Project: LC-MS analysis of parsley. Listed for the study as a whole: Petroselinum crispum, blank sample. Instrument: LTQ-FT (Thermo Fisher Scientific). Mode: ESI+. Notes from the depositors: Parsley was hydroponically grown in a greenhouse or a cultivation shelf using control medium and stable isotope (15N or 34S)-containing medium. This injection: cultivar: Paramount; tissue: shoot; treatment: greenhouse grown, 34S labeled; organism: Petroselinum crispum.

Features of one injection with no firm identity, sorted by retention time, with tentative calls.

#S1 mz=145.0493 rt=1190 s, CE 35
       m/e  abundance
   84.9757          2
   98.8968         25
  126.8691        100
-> The ion is C6H9O4+. A better scan would help confirm this. Much of the strong signal is not assigned to this ion.

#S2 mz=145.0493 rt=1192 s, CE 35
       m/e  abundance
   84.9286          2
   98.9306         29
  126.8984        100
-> The ion is C6H9O4+. A better scan would help confirm this. Much of the strong signal is not assigned to this ion.

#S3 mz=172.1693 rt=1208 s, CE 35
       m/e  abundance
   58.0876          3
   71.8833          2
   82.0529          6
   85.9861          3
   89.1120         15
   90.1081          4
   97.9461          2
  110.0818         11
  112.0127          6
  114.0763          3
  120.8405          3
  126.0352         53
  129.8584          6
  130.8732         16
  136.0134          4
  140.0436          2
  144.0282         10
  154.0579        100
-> Best ion formula, uncertain: C10H22NO+. Much of the strong signal is not assigned to this ion. The spectrum may be mixed.

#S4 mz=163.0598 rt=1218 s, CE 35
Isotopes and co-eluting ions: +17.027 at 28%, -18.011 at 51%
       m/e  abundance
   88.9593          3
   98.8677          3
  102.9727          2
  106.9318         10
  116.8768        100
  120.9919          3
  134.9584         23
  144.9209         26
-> Best ion formula, uncertain: C6H11O5+. Much of the strong signal is not assigned to this ion.

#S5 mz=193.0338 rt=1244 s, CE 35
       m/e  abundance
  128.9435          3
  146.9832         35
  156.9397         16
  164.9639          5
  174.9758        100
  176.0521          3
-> Reads as inorganic or metal-containing ion. Confidence 0.65. The spectrum may be mixed.

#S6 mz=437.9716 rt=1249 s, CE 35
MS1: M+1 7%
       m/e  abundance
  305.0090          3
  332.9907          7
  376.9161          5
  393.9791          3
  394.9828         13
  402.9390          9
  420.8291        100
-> Reads as inorganic or metal-containing ion. Confidence 0.80.

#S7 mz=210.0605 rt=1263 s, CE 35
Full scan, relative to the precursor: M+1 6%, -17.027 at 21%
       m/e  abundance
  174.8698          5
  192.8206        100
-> The ion is C6H12NO7+. A better scan would help confirm this. Much of the strong signal is not assigned to this ion.

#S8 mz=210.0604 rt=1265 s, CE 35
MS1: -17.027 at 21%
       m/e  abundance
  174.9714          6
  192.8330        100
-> The ion is C6H12NO7+. A better scan would help confirm this. Much of the strong signal is not assigned to this ion.

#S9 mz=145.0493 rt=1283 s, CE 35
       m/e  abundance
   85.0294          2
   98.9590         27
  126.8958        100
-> Best ion formula, uncertain: C6H9O4+. Much of the strong signal is not assigned to this ion.

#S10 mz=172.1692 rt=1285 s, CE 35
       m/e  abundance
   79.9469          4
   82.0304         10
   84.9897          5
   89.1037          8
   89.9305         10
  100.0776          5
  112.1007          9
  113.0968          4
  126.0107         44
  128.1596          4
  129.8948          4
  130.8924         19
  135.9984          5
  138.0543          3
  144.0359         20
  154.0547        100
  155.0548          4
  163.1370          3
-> Best ion formula, uncertain: C10H22NO+. A better scan would help confirm this. Much of the strong signal is not assigned to this ion.

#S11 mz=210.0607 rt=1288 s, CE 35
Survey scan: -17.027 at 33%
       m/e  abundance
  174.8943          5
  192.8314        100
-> The ion is C6H12NO7+. A better scan would help confirm this. Much of the strong signal is not assigned to this ion.

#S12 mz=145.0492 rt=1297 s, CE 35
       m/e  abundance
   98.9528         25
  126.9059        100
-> The ion is C6H9O4+. A better scan would help confirm this. Much of the strong signal is not assigned to this ion. The spectrum may be mixed.

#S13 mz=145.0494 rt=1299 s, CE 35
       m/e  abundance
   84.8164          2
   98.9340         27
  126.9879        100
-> The ion is C6H9O4+. A better scan would help confirm this. Much of the strong signal is not assigned to this ion.

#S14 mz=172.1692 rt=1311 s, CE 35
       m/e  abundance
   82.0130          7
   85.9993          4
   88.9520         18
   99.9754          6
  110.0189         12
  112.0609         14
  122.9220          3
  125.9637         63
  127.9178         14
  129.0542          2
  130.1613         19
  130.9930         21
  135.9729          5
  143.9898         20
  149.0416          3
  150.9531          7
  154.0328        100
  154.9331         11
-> Best ion formula, uncertain: C10H22NO+. A better scan would help confirm this. Much of the strong signal is not assigned to this ion.

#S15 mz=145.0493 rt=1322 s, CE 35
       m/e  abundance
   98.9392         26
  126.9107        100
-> Best ion formula, uncertain: C6H9O4+. Much of the strong signal is not assigned to this ion. The spectrum may be mixed.

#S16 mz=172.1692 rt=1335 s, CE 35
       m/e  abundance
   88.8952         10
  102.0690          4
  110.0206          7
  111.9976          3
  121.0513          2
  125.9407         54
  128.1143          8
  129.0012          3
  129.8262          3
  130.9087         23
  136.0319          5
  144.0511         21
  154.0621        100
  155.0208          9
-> Best ion formula, uncertain: C10H22NO+. Much of the strong signal is not assigned to this ion. The spectrum may be mixed.

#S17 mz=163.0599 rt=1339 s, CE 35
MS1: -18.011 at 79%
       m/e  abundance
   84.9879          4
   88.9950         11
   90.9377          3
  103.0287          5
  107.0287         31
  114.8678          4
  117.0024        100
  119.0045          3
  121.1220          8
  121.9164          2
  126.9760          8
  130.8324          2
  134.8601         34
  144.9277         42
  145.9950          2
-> Best ion formula, uncertain: C6H11O5+. Another ion of the same compound would help confirm this. Much of the strong signal is not assigned to this ion.

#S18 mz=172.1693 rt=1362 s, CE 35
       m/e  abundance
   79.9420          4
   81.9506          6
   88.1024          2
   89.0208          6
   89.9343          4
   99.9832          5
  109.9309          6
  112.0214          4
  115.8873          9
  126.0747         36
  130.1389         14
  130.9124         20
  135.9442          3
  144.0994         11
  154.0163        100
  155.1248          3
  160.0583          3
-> Best ion formula, uncertain: C10H22NO+. Much of the strong signal is not assigned to this ion. The spectrum may be mixed.

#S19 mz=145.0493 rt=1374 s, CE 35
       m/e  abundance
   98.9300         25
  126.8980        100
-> Best ion formula, uncertain: C6H9O4+. Much of the strong signal is not assigned to this ion.

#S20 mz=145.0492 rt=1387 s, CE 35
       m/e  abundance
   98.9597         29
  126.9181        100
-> Best ion formula, uncertain: C6H9O4+. May be an in-source fragment. Much of the strong signal is not assigned to this ion. The spectrum may be mixed.

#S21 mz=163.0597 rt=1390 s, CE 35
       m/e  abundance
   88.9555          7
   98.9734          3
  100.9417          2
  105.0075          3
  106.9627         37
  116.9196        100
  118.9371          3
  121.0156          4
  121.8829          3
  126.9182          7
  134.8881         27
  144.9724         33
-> Best ion formula, uncertain: C6H11O5+. A better scan would help confirm this. Much of the strong signal is not assigned to this ion. The spectrum may be mixed.

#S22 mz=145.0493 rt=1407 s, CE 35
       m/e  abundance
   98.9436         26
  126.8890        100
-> Best ion formula, uncertain: C6H9O4+. Much of the strong signal is not assigned to this ion.

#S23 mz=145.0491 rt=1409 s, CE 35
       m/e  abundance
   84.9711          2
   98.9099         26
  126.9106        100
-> Best ion formula, uncertain: C6H9O4+. A better scan would help confirm this. Much of the strong signal is not assigned to this ion.

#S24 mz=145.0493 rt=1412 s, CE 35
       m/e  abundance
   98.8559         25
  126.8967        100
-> The ion is C6H9O4+. A better scan would help confirm this. Much of the strong signal is not assigned to this ion. The spectrum may be mixed.

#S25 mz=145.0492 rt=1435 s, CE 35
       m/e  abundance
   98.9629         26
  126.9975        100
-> Best ion formula, uncertain: C6H9O4+. Much of the strong signal is not assigned to this ion. The spectrum may be mixed.
